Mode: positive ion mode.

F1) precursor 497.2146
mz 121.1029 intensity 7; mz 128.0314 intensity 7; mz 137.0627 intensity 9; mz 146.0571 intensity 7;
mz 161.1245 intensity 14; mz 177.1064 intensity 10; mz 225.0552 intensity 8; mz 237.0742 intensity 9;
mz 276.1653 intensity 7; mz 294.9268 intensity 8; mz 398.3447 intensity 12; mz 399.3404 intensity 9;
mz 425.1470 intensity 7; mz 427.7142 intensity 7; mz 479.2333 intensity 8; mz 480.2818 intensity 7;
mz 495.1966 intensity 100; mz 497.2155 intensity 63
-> Tentative composition C26H34NaO8+. This ion alone may not settle the call. It comes off at 4.0 min.

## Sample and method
Organism or sample type: Homo sapiens
Instrument: maXis
Study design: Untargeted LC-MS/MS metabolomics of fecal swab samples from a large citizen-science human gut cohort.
Material: feces
Extract: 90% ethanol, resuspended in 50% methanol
Clinical group: unhealthy (not otherwise specified)
Dataset: AmericanGut3K dataset
MassIVE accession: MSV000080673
